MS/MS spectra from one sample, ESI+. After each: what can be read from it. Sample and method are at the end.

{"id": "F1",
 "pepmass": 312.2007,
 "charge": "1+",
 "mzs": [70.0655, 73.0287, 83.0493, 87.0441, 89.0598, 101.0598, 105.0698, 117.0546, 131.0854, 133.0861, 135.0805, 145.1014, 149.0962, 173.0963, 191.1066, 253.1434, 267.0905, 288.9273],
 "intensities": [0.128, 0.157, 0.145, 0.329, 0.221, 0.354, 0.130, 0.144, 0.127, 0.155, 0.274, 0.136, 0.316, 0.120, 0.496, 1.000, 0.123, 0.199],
 "annotation": ["", "C3H5O2+", "C5H7O+", "C4H7O2+", "C4H9O2+", "C5H9O2+", "C8H9+", "C5H9O3+", "C10H11+", "", "C9H11O+", "C11H13+", "C10H13O+", "", "", "", "", ""]}
Assignment: Ion C13H30NO7+, likely [M+NH4]+ of C13H26O7; structure open. A better scan would help confirm this. Observed at 1.9 min.
Possible structures for C13H26O7 [M+NH4]+ (probability): CC(=O)COCCOCCOCCOCCOCCO, p=19% | none of these, p=81%

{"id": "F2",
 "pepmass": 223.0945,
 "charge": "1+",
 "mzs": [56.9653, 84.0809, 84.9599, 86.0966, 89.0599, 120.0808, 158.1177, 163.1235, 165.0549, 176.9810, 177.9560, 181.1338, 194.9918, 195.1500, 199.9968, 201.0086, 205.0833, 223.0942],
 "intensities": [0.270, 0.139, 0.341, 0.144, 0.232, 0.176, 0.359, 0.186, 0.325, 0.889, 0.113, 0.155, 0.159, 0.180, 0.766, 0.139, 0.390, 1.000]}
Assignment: Precursor loses H2O to 205.0833. Small ions: 120.0808 C8H10N+, 89.0599 C4H9O2+, 86.0966 C5H12N+, 84.0809 C5H10N+. Often a marker: 120.0808 (phenylalanine immonium), 89.0599 (polyethylene glycol unit), 86.0966 (leucine or isoleucine immonium); isomers are possible. No formula scored well. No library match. Observed at 1.9 min.

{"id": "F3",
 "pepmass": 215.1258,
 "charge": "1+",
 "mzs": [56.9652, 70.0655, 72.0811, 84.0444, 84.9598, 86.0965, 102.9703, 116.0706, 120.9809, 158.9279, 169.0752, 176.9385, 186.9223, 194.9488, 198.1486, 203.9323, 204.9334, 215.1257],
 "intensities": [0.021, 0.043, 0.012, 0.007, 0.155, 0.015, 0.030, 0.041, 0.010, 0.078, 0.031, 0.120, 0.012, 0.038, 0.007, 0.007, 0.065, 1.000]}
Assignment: Likely inorganic or metal-containing ion. A better scan would help confirm this. Observed at 1.9 min.

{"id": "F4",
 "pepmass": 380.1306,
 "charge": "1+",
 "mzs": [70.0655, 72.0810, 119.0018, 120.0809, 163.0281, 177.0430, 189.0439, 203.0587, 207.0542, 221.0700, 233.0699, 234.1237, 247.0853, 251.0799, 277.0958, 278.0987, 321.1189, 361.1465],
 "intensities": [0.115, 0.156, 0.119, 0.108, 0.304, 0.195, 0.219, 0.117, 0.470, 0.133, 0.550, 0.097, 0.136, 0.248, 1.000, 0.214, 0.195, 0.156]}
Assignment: Small ions: 120.0809 C8H10N+, 72.0810 C4H10N+, 70.0655 C4H8N+. No formula scored well. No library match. Observed at 1.9 min.

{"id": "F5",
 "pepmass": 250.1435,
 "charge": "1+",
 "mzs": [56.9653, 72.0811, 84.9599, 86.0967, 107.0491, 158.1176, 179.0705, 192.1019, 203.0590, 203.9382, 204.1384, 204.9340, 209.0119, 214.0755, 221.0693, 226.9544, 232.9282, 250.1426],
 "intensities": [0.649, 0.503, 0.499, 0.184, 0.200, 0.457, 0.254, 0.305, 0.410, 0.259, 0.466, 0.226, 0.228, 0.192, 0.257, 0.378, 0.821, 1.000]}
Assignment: The ion is C14H20NO3+. A better scan would help confirm this. Much of the strong signal is not assigned to this ion. Observed at 1.9 min.

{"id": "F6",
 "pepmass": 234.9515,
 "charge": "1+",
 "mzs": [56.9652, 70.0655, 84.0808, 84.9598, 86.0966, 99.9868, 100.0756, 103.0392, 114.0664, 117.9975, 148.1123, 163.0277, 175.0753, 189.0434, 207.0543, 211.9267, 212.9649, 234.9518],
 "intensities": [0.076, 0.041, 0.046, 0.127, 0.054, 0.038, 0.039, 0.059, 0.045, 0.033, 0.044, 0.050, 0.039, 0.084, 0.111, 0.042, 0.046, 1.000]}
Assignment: No formula scored well. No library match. Observed at 1.9 min.

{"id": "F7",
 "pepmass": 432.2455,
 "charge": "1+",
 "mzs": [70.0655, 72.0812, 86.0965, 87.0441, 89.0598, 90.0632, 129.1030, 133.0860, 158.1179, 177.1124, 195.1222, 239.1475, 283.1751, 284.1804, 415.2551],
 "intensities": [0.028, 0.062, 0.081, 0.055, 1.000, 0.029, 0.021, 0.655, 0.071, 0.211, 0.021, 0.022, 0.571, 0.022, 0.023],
 "annotation": ["", "", "", "C4H7O2+", "C4H9O2+", "", "", "", "C8H16NO2+", "C8H17O4+", "", "", "C12H27O7+", "", ""]}
Assignment: Best ion formula, uncertain: C17H38NO11+. Observed at 1.8 min.
Possible structures for C17H34O11 [M+NH4]+ (probability): OCCOCCOCCOCCOCCOCCOC1OCC(O)C(O)C1O (in silico), p=9% | O=C(O)OCCOCCOCCOCCOCCOCCOCCOCCO, p=8% | OCCOCCOCCOCCOCCOCCOC1OC(CO)C(O)C1O (in silico), p=4% | none of these, p=79%

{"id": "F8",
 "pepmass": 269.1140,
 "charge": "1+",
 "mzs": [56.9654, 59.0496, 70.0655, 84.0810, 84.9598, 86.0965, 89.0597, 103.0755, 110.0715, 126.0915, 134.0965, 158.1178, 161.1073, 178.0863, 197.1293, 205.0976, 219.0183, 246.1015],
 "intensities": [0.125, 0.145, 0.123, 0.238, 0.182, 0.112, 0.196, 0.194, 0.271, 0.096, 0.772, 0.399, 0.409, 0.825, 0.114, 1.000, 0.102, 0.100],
 "annotation": ["", "C3H7O+", "C4H8N+", "C5H10N+", "", "C5H12N+", "C4H9O2+", "C5H11O2+", "", "C7H12NO+", "C9H12N+", "", "C10H13N2+", "C10H12NO2+ (C2H5NO3 lost)", "C10H17N2O2+ (C2O3 lost)", "C11H13N2O2+ (CH2O2 + H2O lost)", "", ""]}
Assignment: Best ion formula, uncertain: C12H17N2O5+. Observed at 1.8 min.

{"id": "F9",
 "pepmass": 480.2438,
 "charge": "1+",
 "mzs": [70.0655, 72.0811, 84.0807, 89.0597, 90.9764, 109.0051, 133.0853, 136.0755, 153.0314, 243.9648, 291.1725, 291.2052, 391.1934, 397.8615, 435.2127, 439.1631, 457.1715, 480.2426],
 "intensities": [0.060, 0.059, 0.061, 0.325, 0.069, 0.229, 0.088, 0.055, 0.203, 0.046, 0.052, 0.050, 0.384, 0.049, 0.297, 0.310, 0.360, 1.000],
 "annotation": ["C4H8N+", "C4H10N+", "C5H10N+", "C4H9O2+", "", "", "", "C8H10NO+", "", "", "", "", "C16H32NaO9+ (C3H7NO2 lost)", "", "", "", "", "C19H39NNaO11+ (precursor)"]}
Assignment: Best ion formula, uncertain: C19H39NNaO11+. Another ion of the same compound would help confirm this. Observed at 1.9 min.

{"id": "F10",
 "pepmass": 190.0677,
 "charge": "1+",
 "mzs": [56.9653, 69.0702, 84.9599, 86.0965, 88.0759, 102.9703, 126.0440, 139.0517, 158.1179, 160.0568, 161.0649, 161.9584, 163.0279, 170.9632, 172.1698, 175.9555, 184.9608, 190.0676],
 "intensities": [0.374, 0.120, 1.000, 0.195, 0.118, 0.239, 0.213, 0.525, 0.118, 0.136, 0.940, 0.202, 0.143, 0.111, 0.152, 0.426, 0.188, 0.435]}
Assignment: Precursor loses CH2O to 160.0568. Small ions: 88.0759 C4H10NO+. No formula scored well. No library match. Observed at 1.8 min.

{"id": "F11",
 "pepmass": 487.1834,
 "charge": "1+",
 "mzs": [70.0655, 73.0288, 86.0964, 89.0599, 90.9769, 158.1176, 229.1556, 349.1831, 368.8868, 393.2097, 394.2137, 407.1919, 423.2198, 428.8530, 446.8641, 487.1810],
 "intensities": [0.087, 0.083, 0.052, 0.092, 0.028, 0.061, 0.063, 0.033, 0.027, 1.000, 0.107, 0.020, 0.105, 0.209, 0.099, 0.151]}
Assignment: Small ions: 158.1176 C8H16NO2+, 89.0599 C4H9O2+, 86.0964 C5H12N+, 73.0288 C3H5O2+, 70.0655 C4H8N+. No formula scored well. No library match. Observed at 1.9 min.

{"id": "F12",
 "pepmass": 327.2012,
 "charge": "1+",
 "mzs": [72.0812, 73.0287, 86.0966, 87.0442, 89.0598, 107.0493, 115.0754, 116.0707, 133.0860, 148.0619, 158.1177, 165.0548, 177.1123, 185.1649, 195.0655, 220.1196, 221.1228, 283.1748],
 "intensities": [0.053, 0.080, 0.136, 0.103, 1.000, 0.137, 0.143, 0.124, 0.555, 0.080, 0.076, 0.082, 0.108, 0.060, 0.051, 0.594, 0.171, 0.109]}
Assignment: Small ions: 158.1177 C8H16NO2+, 116.0707 C5H10NO2+, 115.0754 C6H11O2+, 107.0493 C7H7O+, 89.0598 C4H9O2+, 87.0442 C4H7O2+, 86.0966 C5H12N+, 73.0287 C3H5O2+, 72.0812 C4H10N+. Often a marker: 89.0598 (polyethylene glycol unit); isomers are possible. No formula scored well. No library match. Observed at 1.9 min.

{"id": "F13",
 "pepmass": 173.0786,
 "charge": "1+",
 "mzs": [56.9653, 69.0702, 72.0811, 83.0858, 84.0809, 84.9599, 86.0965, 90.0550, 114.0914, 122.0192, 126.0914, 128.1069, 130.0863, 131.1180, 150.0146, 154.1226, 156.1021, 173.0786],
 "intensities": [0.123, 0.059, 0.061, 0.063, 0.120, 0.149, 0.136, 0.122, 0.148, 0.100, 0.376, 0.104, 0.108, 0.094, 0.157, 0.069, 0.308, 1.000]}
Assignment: No formula scored well. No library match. Observed at 1.9 min.

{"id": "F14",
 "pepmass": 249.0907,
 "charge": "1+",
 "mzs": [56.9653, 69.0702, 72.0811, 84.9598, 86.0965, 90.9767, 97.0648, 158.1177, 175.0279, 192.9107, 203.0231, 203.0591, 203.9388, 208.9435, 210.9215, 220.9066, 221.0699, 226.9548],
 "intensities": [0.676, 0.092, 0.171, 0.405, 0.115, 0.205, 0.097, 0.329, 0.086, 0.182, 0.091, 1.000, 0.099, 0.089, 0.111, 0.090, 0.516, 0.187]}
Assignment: Small ions: 158.1177 C8H16NO2+, 97.0648 C6H9O+, 86.0965 C5H12N+, 72.0811 C4H10N+, 69.0702 C5H9+. No formula scored well. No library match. Observed at 1.8 min.

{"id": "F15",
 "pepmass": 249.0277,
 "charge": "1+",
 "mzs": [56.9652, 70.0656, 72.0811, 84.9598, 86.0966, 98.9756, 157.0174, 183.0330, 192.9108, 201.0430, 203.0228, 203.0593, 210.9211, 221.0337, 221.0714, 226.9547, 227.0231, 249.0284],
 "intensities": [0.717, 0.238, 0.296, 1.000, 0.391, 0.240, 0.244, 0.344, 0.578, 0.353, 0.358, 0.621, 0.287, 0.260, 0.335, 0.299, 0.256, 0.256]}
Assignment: Precursor loses CO to 221.0337, CH2O2 to 203.0228. Small ions: 70.0656 C4H8N+. Often a marker: 70.0656 (proline immonium); isomers are possible. No formula scored well. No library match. Observed at 1.9 min.

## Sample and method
Organism or sample type: Homo sapiens
Instrument: Q Exactive
Study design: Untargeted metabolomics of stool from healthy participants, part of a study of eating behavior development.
Run details: extract: ethanol-water (9:1); clinical group: healthy; material: stool; method: C18 RP-UHPLC, Q Exactive, positive mode
Title: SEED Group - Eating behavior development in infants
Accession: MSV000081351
